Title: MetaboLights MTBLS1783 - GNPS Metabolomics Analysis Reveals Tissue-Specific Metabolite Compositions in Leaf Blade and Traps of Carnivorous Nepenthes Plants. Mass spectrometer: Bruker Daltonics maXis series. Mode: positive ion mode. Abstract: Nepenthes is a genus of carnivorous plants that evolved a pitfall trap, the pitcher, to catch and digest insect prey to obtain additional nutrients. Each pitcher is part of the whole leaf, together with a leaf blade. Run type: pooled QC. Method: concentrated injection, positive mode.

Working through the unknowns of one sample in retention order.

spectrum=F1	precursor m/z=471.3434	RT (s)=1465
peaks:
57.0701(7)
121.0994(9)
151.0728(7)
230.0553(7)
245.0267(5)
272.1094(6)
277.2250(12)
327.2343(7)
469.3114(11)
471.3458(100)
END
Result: Tentative composition C30H47O4+. A better scan would help confirm this.

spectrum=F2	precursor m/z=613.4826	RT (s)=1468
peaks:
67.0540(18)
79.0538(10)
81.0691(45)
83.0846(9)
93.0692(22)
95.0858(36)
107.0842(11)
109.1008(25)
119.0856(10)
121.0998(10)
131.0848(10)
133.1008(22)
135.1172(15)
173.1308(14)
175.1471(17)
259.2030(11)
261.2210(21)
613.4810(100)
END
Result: Main product ions: 109.1008 C8H13+, 95.0858 C7H11+, 81.0691 C6H9+. C39H65O5+; most likely C39H64O5 as [M+H]+. No structure assigned. (p = 0.84)

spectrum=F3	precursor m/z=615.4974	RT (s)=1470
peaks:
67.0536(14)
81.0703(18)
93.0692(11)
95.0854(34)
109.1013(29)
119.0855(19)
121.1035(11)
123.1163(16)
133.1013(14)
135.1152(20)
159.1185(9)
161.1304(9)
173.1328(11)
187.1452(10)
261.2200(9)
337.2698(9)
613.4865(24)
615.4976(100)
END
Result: Fragments: 123.1163 C9H15+, 119.0855 C9H11+, 109.1013 C8H13+, 95.0854 C7H11+, 81.0703 C6H9+, 67.0536 C5H7+. Tentative composition C39H67O5+. (p = 0.83)

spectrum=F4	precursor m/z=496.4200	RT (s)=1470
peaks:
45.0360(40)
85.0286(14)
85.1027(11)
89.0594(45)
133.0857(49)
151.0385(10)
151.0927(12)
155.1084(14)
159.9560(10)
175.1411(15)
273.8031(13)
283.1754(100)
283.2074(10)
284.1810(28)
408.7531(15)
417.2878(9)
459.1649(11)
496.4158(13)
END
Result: Peaks explained: 283.1754 C12H27O7+, 85.0286 C4H5O2+. C26H58NO7+; most likely C26H54O7 as [M+NH4]+. No structure assigned. (p = 0.75).
Ranked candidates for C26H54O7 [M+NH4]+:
  3,6,9,12,15,18-Hexaoxadotriacontan-1-ol, CCCCCCCCCCCCCCOCCOCCOCCOCCOCCOCCO, p=0.38
  CCCCCCCCOCCOCCOCCOCCOCCOCCOCCCCCC, p=0.03
  none of these, p=0.59

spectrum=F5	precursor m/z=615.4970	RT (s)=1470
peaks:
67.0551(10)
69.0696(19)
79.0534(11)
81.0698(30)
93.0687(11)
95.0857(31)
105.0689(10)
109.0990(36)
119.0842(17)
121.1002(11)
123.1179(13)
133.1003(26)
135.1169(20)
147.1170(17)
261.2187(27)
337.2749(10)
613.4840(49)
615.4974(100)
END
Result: Peaks explained: 135.1169 C10H15+, 133.1003 C10H13+, 95.0857 C7H11+, 81.0698 C6H9+. The ion is C39H67O5+. (p = 0.92)

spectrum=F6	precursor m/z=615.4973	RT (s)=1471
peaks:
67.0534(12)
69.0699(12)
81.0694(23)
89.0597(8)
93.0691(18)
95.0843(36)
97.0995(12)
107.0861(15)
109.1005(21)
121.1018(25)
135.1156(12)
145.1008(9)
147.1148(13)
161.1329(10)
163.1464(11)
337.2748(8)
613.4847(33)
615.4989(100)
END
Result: Fragment formulas: 121.1018 C9H13+, 109.1005 C8H13+, 107.0861 C8H11+, 93.0691 C7H9+, 81.0694 C6H9+, 67.0534 C5H7+. The ion is C39H67O5+. (p = 0.96)

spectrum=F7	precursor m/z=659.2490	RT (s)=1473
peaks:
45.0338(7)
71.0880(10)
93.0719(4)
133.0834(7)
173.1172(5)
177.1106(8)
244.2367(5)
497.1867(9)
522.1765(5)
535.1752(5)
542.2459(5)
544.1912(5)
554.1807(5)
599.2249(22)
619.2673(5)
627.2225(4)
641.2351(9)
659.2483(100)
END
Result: Mass differences fit CH4O to 627.2225. By mass alone: 173.1172 C9H17O3+, 45.0338 C2H5O+.

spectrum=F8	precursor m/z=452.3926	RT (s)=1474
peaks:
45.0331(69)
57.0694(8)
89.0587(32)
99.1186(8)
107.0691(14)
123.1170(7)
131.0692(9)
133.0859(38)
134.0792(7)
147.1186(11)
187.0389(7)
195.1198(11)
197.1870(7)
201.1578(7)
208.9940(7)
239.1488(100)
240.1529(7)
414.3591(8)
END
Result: Main product ions: 239.1488 C10H23O6+, 45.0331 C2H5O+. C24H54NO6+; most likely C24H50O6 as [M+NH4]+. No structure assigned. (p = 0.75).
Ranked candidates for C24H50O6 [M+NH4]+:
  CCCCCCCCCCCCCCOCCOCCOCCOCCOCCO, p=0.43
  none of these, p=0.57

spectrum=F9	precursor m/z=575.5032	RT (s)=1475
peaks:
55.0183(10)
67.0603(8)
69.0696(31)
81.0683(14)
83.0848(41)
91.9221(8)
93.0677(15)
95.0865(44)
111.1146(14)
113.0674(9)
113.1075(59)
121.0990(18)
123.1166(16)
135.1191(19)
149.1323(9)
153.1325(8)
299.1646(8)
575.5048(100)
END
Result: By mass alone: 149.1323 C11H17+, 123.1166 C9H15+, 113.1075 C6H13N2+, 83.0848 C6H11+, 69.0696 C5H9+, 55.0183 C3H3O+.

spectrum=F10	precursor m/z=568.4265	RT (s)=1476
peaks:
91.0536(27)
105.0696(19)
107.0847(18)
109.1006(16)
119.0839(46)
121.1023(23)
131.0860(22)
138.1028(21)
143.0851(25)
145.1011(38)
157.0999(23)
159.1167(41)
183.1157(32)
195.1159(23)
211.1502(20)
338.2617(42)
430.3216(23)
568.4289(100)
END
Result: By mass alone: 159.1167 C12H15+, 145.1011 C11H13+, 143.0851 C11H11+, 131.0860 C10H11+, 109.1006 C8H13+, 107.0847 C8H11+, 105.0696 C8H9+, 91.0536 C7H7+. Often a marker: 91.0536 (benzyl or tropylium); isomers are possible.

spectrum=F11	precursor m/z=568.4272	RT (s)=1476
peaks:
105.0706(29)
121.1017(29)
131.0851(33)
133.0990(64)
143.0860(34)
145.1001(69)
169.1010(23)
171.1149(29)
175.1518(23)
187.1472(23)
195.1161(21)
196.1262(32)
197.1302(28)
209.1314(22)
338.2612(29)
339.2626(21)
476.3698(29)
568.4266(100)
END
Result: By mass alone: 169.1010 C13H13+, 143.0860 C11H11+, 131.0851 C10H11+, 121.1017 C9H13+.

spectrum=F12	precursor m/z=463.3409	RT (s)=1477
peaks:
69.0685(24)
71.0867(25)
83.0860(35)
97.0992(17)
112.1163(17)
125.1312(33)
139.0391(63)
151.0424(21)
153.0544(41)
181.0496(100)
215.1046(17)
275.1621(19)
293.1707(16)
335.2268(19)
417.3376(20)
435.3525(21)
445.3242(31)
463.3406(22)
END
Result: Peaks explained: 181.0496 C9H9O4+, 153.0544 C8H9O3+, 139.0391 C7H7O3+, 83.0860 C6H11+. The ion is C28H47O5+.

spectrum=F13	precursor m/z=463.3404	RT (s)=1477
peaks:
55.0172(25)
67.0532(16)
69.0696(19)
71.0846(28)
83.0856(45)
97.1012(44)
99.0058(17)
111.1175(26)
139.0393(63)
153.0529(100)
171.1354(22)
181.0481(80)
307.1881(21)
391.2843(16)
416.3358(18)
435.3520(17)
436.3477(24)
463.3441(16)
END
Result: Main product ions: 139.0393 C7H7O3+, 97.1012 C7H13+, 83.0856 C6H11+. Tentative composition C28H47O5+.

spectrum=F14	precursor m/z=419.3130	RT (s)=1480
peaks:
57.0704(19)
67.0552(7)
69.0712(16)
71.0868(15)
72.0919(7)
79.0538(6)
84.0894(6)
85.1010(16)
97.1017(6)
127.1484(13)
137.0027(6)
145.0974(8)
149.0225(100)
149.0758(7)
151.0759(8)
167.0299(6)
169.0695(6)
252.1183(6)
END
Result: Tentative composition C26H43O4+. Class: Benzene and substituted derivatives. (p = 0.86)

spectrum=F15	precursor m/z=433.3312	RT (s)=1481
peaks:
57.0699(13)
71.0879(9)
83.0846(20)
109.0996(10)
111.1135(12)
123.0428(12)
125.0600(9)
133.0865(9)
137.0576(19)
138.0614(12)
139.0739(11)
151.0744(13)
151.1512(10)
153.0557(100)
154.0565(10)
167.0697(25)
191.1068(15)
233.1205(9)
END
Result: Assigned ions: 191.1068 C12H15O2+, 167.0697 C9H11O3+, 83.0846 C6H11+, 57.0699 C4H9+. Tentative composition C27H45O4+.

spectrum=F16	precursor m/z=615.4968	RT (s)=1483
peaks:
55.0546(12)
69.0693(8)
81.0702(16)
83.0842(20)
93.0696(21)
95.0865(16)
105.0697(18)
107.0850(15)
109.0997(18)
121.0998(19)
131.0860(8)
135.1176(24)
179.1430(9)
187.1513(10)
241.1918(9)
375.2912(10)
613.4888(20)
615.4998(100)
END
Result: Fragments: 105.0697 C8H9+, 93.0696 C7H9+, 81.0702 C6H9+. Tentative composition C39H67O5+.

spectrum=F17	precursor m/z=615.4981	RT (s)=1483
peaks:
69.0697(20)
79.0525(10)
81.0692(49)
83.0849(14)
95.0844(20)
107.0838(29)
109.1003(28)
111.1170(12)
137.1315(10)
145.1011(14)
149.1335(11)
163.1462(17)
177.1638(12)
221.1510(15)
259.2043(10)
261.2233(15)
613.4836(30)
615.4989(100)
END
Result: Peaks explained: 145.1011 C11H13+, 109.1003 C8H13+, 95.0844 C7H11+, 83.0849 C6H11+, 81.0692 C6H9+, 69.0697 C5H9+. Tentative composition C39H67O5+.

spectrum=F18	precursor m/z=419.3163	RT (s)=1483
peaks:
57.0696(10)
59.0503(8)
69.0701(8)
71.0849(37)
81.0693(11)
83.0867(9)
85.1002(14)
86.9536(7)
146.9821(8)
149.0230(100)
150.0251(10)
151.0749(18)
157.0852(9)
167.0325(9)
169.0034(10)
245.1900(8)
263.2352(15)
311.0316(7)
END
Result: The ion is C26H43O4+. Class: Benzene and substituted derivatives. A better scan would help confirm this. (p = 0.97).
Ranked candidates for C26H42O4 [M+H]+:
  Diisononyl phthalate, CC(C)CCCCCCOC(=O)c1ccccc1C(=O)OCCCCCCC(C)C, p=0.06
  Maxacalcitol, C=C1C(=CC=C2CCCC3(C)C2CCC3C(C)OCCC(C)(C)O)CC(O)CC1O, p=0.04
  bis(4,5-dimethylheptyl) benzene-1,2-dicarboxylate, CCC(C)C(C)CCCOC(=O)c1ccccc1C(=O)OCCCC(C)C(C)CC, p=0.04
  bis(4,5,5-trimethylhexyl) benzene-1,2-dicarboxylate, CC(CCCOC(=O)c1ccccc1C(=O)OCCCC(C)C(C)(C)C)C(C)(C)C, p=0.03
  none of these, p=0.83

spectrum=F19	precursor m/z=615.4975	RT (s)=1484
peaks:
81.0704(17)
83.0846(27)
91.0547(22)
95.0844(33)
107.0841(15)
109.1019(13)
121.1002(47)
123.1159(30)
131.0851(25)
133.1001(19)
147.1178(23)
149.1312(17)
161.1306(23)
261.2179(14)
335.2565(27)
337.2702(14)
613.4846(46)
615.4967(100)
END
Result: Fragments: 335.2565 C21H35O3+, 123.1159 C9H15+, 121.1002 C9H13+, 83.0846 C6H11+. Tentative composition C39H67O5+.

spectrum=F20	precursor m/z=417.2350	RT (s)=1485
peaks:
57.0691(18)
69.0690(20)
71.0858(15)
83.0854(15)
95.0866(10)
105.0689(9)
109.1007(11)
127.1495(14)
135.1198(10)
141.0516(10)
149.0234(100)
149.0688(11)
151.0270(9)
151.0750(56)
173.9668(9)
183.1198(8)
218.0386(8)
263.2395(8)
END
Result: By mass alone: 109.1007 C8H13+, 105.0689 C8H9+, 83.0854 C6H11+, 71.0858 C5H11+, 69.0690 C5H9+, 57.0691 C4H9+.

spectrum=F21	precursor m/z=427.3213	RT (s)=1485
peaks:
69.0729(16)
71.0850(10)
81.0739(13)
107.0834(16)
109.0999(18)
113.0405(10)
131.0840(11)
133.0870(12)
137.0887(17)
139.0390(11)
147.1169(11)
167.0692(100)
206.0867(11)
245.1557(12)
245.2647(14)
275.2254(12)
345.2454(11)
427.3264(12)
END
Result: The ion is C28H43O3+. A better scan would help confirm this.

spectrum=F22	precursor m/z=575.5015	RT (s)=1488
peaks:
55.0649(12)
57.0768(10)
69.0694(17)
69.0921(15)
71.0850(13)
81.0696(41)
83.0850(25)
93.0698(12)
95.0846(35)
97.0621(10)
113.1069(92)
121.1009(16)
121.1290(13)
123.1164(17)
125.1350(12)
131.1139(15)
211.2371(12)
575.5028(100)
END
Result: Tentative composition C37H67O4+. The call may need more than this one scan.

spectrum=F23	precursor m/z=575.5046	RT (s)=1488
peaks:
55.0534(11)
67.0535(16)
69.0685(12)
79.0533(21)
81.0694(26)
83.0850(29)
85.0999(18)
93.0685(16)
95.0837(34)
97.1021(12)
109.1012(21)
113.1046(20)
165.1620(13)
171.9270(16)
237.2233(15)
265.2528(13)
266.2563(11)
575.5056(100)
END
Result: Tentative composition C37H67O4+. The call may need more than this one scan.

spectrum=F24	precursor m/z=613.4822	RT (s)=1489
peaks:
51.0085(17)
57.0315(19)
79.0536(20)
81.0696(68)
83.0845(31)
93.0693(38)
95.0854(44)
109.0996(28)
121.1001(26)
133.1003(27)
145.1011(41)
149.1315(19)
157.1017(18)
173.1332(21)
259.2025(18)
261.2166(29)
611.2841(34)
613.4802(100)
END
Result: Peaks explained: 145.1011 C11H13+, 95.0854 C7H11+, 93.0693 C7H9+, 81.0696 C6H9+. Tentative composition C39H65O5+.

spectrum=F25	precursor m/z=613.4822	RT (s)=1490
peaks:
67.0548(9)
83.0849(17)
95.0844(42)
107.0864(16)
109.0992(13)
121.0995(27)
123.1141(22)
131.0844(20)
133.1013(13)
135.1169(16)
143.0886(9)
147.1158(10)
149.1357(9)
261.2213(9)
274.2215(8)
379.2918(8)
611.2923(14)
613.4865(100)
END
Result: By mass alone: 147.1158 C11H15+, 135.1169 C10H15+, 133.1013 C10H13+, 83.0849 C6H11+, 67.0548 C5H7+.
